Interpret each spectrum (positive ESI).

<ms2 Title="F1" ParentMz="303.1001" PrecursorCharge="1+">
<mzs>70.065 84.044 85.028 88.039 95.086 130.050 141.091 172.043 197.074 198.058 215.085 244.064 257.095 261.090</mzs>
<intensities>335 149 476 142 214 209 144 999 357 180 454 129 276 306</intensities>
<label>"C4H8N+" "C4H6NO+" "C4H5O2+" "C3H6NO2+" "C7H11+" "C5H8NO3+" "C8H13O2+" "C7H10NO2S+" "C9H13N2OS+" "C9H12NO2S+" "C9H15N2O2S+" "C10H14NO4S+" "C11H17N2O3S+" "C10H17N2O4S+"</label>
</ms2>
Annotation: C12H19N2O5S+; most likely C12H18N2O5S as [M+H]+. No structure assigned. Likely class: Carboxylic acids and derivatives. Confidence 0.88. Elutes at 122 s.

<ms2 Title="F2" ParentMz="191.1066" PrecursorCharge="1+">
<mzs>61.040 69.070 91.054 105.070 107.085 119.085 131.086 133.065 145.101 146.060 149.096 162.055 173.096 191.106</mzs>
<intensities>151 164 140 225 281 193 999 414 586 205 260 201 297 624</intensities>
<label>"" "C5H9+" "C7H7+" "C8H9+" "C8H11+" "C9H11+" "C10H11+" "C9H9O+" "C11H13+" "" "C10H13O+" "" "C12H13O+" "C12H15O2+ precursor"</label>
</ms2>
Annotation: Ion formula C12H15O2+; adduct and structure open. This scan alone may not settle the call. Confidence 0.98. Elutes at 127 s.

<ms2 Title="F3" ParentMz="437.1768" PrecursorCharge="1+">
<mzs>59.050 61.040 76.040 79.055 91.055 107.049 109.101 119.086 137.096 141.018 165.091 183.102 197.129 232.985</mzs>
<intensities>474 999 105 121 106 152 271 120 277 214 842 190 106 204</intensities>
<label>"C3H7O+" "" "C2H6NO2+" "C6H7+" "C7H7+" "C7H7O+" "C8H13+" "C9H11+" "C9H13O+" "C6H5O4+" "C10H13O2+" "C10H15O3+" "C10H17N2O2+" ""</label>
</ms2>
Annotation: Ion formula probably C17H29N2O11+. Confidence 0.51. Elutes at 113 s.

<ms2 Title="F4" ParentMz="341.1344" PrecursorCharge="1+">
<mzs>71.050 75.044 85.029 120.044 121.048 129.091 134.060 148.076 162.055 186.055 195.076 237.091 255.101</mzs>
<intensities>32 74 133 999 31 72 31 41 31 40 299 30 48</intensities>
<label>"" "C3H7O2+" "C4H5O2+" "C7H6NO+" "" "C7H13O2+" "" "C9H10NO+" "" "" "C9H11N2O3+" "" ""</label>
</ms2>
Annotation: Ion formula probably C15H21N2O7+. Confidence 0.61. Elutes at 112 s.
Candidates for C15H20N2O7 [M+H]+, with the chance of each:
  CC1OC(Nc2ccccc2C(=O)NCC(=O)O)C(O)C(O)C1O (in silico), p=0.15
  something else, p=0.85

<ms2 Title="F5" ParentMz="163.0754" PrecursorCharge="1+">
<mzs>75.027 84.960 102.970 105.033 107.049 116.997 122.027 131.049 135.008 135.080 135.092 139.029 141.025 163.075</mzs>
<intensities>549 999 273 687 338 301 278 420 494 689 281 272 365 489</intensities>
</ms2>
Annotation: Ion formula probably C10H11O2+. Elutes at 123 s.

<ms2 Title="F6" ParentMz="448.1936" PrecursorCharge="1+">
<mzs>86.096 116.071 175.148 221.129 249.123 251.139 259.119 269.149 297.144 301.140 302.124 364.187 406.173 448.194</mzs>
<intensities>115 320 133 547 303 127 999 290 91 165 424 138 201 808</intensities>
<label>"C5H12N+" "C5H10NO2+" "C13H19+" "C12H17N2O2+" "C13H17N2O3+" "C13H19N2O3+" "" "C13H21N2O4+" "" "" "C14H16N5O3+" "" "C18H24N5O6+" "C19H26N7O6+ precursor"</label>
</ms2>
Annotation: [M+H]+ of C19H25N7O6; best candidate, uncertain: NC1=NC2NCC(CNc3ccc(C(=O)NC(CCC(=O)O)C(=O)O)cc3)NC2C(=O)N1. Likely class: Carboxylic acids and derivatives. This scan alone may not settle the call. Confidence 0.54. Elutes at 117 s.
Candidates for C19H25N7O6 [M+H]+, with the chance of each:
  NC1=NC2NCC(CNc3ccc(C(=O)NC(CCC(=O)O)C(=O)O)cc3)NC2C(=O)N1, p=0.54
  something else, p=0.46

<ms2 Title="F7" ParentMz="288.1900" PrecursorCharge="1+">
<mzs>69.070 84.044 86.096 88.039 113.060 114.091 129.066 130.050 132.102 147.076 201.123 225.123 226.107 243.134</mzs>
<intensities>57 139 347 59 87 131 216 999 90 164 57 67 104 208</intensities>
<label>"C5H9+" "C4H6NO+" "C5H12N+" "C3H6NO2+" "C6H9O2+" "C6H12NO+" "C5H9N2O2+" "C5H8NO3+" "C6H14NO2+" "C5H11N2O3+" "C9H17N2O3+" "C11H17N2O3+" "" "C11H19N2O4+"</label>
</ms2>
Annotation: Probably FA 8:1 amide of glutamine, C13H22N2O4, as [M+NH4]+. Confidence 0.79. Elutes at 108 s.

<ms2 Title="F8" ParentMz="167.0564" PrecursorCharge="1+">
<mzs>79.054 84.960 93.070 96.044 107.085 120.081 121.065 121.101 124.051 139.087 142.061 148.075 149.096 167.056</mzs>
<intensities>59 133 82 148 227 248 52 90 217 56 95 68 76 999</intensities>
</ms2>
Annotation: C6H7N4O2+; most likely C6H6N4O2 as [M+H]+. No structure assigned. Elutes at 113 s.

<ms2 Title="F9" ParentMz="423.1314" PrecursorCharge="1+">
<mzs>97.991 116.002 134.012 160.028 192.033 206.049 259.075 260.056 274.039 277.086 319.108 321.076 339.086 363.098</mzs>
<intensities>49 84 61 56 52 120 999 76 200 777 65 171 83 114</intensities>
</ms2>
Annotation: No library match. Candidate ion formulas, none certain: C20H24ClN2O6+ (score 0.21, explains 100%). Elutes at 98 s.

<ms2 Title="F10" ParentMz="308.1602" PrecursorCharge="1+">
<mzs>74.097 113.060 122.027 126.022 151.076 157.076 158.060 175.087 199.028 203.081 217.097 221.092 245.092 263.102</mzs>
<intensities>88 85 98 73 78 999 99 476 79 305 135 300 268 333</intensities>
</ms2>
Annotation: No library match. Candidate ion formulas, none certain: C15H22N3O4+ (score 0.52, explains 86%). The first would be C15H21N3O4 as [M+H]+. Assuming C15H22N3O4+: fragment formulas: 263.102 C13H15N2O4+, 245.092 C13H13N2O3+, 221.092 C11H13N2O3+, 217.097 C12H13N2O2+, 203.081 C11H11N2O2+, 175.087 C10H11N2O+, 158.060 C10H8NO+, 157.076 C10H9N2+, 151.076 C9H11O2+, 113.060 C6H9O2+, 74.097 C4H12N+. Mass differences fit C2H7N to 263.102, C3H9NO2 to 217.097. Elutes at 114 s.

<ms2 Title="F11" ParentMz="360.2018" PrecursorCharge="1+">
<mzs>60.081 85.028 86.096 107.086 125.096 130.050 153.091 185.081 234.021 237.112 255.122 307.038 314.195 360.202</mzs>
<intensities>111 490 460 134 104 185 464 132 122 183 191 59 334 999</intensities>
<label>"C3H10N+" "C4H5O2+" "C5H12N+" "C8H11+" "C8H13O+" "C5H8NO3+" "C9H13O2+" "C9H13O4+" "" "" "C13H19O5+" "" "C16H28NO5+" "C17H30NO7+ precursor"</label>
</ms2>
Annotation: A weak lead: CAR 10:2;O3, C17H29NO7, [M+H]+. Confidence 0.64. Elutes at 100 s.

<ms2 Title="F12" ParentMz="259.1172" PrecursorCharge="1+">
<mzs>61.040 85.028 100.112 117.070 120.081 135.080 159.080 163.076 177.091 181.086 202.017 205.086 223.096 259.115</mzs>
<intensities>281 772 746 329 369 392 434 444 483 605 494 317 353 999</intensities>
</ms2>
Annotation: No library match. No formula scored well. Mass differences fit 2 H2O to 223.096, 3 H2O to 205.086. Low-mass fragments fit 135.080 C9H11O+, 120.081 C8H10N+, 100.112 C6H14N+, 85.028 C4H5O2+. Commonly read as 120.081 (phenylalanine immonium), though other structures fit. Elutes at 123 s.

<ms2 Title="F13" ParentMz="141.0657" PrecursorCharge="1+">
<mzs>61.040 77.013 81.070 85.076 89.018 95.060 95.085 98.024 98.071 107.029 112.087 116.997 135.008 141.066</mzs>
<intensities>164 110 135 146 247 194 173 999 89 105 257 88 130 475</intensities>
<label>"" "C4HN2+" "" "C4H9N2+" "" "C5H7N2+" "" "C4H4NO2+" "" "" "" "" "" "C6H9N2O2+ precursor"</label>
</ms2>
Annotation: C6H9N2O2+; most likely C6H8N2O2 as [M+H]+. No structure assigned. Confidence 0.71. Elutes at 108 s.

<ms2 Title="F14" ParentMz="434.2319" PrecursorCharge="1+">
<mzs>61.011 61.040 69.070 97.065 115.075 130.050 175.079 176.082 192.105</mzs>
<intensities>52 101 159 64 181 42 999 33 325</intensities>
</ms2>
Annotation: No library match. Candidate ion formulas, none certain: C19H36N3O6S+ (score 0.43, explains 90%). Low-mass fragments fit 115.075 C6H11O2+, 97.065 C6H9O+, 69.070 C5H9+. Elutes at 111 s.

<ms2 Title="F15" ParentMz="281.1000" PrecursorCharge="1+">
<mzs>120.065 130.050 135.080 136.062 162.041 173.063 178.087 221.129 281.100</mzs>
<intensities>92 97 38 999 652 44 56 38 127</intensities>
<label>"C4H10NO3+" "C5H8NO3+" "" "C5H6N5+" "C6H4N5O+" "" "" "" "C10H13N6O4+ precursor"</label>
</ms2>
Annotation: [M+H]+ of C10H12N6O4; best candidate, uncertain: 3-hydroxy-2-(7H-purin-6-ylcarbamoylamino)butanoic acid, CC(O)C(NC(=O)Nc1ncnc2nc[nH]c12)C(=O)O. Confidence 0.65. Elutes at 102 s.
Candidates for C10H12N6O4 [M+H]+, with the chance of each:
  3-hydroxy-2-(7H-purin-6-ylcarbamoylamino)butanoic acid, CC(O)C(NC(=O)Nc1ncnc2nc[nH]c12)C(=O)O, p=0.65
  something else, p=0.35

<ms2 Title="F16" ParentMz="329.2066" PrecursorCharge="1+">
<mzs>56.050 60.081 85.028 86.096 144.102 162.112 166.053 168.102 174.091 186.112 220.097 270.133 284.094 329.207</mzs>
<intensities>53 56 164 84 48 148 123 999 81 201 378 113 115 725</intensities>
<label>"C3H6N+" "C3H10N+" "C4H5O2+" "C5H12N+" "C7H14NO2+" "C7H16NO3+" "" "C9H14NO2+" "C11H12NO+" "C9H16NO3+" "" "C13H20NO5+" "" "C16H29N2O5+ precursor"</label>
</ms2>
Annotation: C16H29N2O5+; most likely C16H28N2O5 as [M+H]+. No structure assigned. Confidence 0.78. Elutes at 118 s.
Candidates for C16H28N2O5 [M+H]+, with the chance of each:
  C[N+](C)(C)CC(CC(=O)[O-])OC(=O)CCC(=O)N1CCCCC1 (in silico), p=0.18
  something else, p=0.82

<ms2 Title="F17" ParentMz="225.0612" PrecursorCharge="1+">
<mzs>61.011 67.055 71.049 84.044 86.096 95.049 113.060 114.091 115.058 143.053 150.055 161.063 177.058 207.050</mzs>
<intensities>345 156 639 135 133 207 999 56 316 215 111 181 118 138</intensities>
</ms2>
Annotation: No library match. No formula scored well. Mass differences fit H2O to 207.050, CH4S to 177.058. Low-mass fragments fit 84.044 C4H6NO+. Elutes at 99 s.

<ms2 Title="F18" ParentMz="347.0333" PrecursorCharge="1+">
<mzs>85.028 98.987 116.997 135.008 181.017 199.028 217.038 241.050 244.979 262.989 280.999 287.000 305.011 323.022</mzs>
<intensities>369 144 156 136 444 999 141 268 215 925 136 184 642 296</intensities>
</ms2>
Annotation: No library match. No formula scored well. Low-mass fragments fit 85.028 C4H5O2+. Elutes at 106 s.

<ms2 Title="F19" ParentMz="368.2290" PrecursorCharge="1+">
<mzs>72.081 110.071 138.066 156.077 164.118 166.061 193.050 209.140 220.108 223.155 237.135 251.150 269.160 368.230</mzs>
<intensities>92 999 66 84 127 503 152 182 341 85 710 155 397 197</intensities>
<label>"C4H10N+" "C5H8N3+" "C6H8N3O+" "C6H10N3O2+" "C9H14N3+" "C7H8N3O2+" "C10H9O4+" "C10H17N4O+" "C11H14N3O2+" "C11H19N4O+" "C11H17N4O2+" "C12H19N4O2+" "C12H21N4O3+" "C17H30N5O4+ precursor"</label>
</ms2>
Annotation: Tentatively CC(C)CC(NC(=O)C(Cc1cnc[nH]1)NC(=O)C(N)C(C)C)C(=O)O or a related isomer (C17H29N5O4, [M+H]+). Likely class: Polypeptides. Confidence 0.52. Elutes at 107 s.
Candidates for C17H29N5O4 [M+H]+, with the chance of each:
  CCC(C)C(NC(=O)C(Cc1cnc[nH]1)NC(=O)C(N)C(C)C)C(=O)O, p=0.12
  CC(C)CC(NC(=O)C(Cc1cnc[nH]1)NC(=O)C(N)C(C)C)C(=O)O, p=0.12
  something else, p=0.76

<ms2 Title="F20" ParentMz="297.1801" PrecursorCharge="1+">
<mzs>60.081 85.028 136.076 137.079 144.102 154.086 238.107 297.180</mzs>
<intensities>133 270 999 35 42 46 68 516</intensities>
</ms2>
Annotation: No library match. Candidate ion formulas, none certain: C15H25N2O4+ (score 0.85, explains 84%). The first would be C15H24N2O4 as [M+H]+. Assuming C15H25N2O4+: fragment formulas: 238.107 C12H16NO4+, 154.086 C8H12NO2+, 144.102 C7H14NO2+, 136.076 C8H10NO+, 85.028 C4H5O2+, 60.081 C3H10N+. Elutes at 125 s.

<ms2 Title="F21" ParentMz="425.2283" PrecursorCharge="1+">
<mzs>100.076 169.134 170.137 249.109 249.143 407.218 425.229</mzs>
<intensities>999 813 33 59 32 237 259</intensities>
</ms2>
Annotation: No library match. Candidate ion formulas, none certain: C21H33N2O7+ (score 0.80, explains 87%). The first would be C21H32N2O7 as [M+H]+. Assuming C21H33N2O7+: main product ions: 407.218 C21H31N2O6+, 249.109 C9H17N2O6+, 169.134 C9H17N2O+, 100.076 C5H10NO+. Mass differences fit H2O to 407.218. Elutes at 126 s.

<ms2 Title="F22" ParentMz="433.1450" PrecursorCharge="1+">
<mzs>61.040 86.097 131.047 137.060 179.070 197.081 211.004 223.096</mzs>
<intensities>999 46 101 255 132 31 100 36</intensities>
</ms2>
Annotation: Ion formula probably C19H27ClNO8+. The selected precursor is its M+1 isotope peak. Elutes at 117 s.

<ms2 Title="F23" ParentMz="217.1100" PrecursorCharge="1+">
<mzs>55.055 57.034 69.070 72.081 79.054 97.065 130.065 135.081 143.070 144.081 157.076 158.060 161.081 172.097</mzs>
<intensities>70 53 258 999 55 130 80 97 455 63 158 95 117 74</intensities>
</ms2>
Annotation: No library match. No formula scored well. Low-mass fragments fit 157.076 C10H9N2+, 144.081 C10H10N+, 130.065 C9H8N+, 97.065 C6H9O+, 79.054 C6H7+, 72.081 C4H10N+, 69.070 C5H9+, 57.034 C3H5O+, 55.055 C4H7+. Elutes at 115 s.

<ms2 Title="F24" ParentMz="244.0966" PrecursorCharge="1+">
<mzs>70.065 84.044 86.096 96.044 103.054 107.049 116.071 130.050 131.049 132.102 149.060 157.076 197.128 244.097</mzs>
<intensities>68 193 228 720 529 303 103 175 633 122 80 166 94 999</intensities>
<label>"C4H8N+" "C4H6NO+" "" "C5H6NO+" "C8H7+" "C7H7O+" "" "C5H8NO3+" "C9H7O+" "" "C9H9O2+" "" "" "C14H14NO3+ precursor"</label>
</ms2>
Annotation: C14H14NO3+; most likely C14H14NO3 as [M]+. No structure assigned. Confidence 0.78. Elutes at 126 s.
Candidates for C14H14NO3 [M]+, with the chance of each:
  2-(3-hydroxypyridin-1-ium-1-yl)-3-phenylpropanoate, O=C(O)C(Cc1ccccc1)[n+]1cccc(O)c1, p=0.46
  something else, p=0.54

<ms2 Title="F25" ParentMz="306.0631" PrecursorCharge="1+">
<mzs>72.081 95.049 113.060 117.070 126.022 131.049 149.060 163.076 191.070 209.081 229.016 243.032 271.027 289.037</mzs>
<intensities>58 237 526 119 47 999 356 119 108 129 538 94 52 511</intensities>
<label>"" "C6H7O+" "C6H9O2+" "C9H9+" "" "C9H7O+" "C9H9O2+" "C10H11O2+" "" "C11H13O4+" "C9H9O5S+" "C10H11O5S+" "C11H11O6S+" "C11H13O7S+"</label>
</ms2>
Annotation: Ion formula probably C11H16NO7S+. Confidence 0.70. Elutes at 104 s.
Candidates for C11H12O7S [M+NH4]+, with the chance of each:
  O=C1CCC(Cc2ccc(O)c(OS(=O)(=O)O)c2)O1, p=0.16
  O=C1CCC(Cc2ccc(OS(=O)(=O)O)c(O)c2)O1, p=0.04
  something else, p=0.80

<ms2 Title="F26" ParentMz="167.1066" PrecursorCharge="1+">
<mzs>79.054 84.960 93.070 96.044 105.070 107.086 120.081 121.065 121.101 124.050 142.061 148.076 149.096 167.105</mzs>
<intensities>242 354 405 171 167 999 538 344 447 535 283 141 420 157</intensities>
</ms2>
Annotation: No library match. No formula scored well. Mass differences fit H2O to 149.096, CH2O2 to 121.101, C2H6O to 121.065, C2H4O2 to 107.086. Low-mass fragments fit 149.096 C10H13O+, 124.050 C5H6N3O+, 121.101 C9H13+, 121.065 C8H9O+, 120.081 C8H10N+, 107.086 C8H11+, 105.070 C8H9+, 96.044 C5H6NO+, 93.070 C7H9+, 79.054 C6H7+. Commonly read as 120.081 (phenylalanine immonium), though other structures fit. Elutes at 119 s.

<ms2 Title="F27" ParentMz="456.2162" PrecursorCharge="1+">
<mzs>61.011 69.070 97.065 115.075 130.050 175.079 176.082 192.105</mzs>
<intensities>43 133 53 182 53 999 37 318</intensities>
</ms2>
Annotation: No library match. Candidate ion formulas, none certain: C21H34N3O6S+ (score 0.66, explains 100%). The first would be C21H33N3O6S as [M+H]+. Assuming C21H34N3O6S+: fragments: 192.105 C8H18NO2S+, 175.079 C8H15O2S+, 130.050 C5H8NO3+, 115.075 C6H11O2+, 97.065 C6H9O+, 69.070 C5H9+, 61.011 C2H5S+. Elutes at 100 s.

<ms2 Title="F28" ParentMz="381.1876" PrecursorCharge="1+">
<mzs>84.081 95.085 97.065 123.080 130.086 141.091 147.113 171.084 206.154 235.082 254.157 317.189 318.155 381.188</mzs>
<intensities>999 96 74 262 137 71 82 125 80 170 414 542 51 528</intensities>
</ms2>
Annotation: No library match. Candidate ion formulas, none certain: C16H33N2O4S2+ (score 0.55, explains 98%). The first would be C16H32N2O4S2 as [M+H]+. Assuming C16H33N2O4S2+: peaks explained: 318.155 C15H28NO2S2+, 317.189 C15H29N2O3S+, 254.157 C14H24NOS+, 235.082 C10H19O2S2+, 206.154 C13H20NO+, 171.084 C9H15OS+, 147.113 C6H15N2O2+, 141.091 C8H13O2+, 130.086 C6H12NO2+, 123.080 C8H11O+, 97.065 C6H9O+, 95.085 C7H11+, 84.081 C5H10N+. Elutes at 125 s.

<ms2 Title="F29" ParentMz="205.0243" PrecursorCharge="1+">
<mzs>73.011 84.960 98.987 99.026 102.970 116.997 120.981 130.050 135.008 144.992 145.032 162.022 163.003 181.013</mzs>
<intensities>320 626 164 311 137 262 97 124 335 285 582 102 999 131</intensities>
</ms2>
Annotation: Probably not a sample metabolite as such: calcium adduct ion, CaC3H9N4O4+. Confidence 0.63. Elutes at 104 s.

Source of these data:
Organism or sample type: Homo sapiens
Instrument: Q Exactive
Preparation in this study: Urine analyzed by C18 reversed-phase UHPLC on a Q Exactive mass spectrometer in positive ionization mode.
This injection: method: C18 RP-UHPLC positive mode, Q Exactive; clinical group: healthy; material: urine
Title: SEED Grants - - Urine
Keywords: GNPS, Urine, SEED Grants, Metabolomics
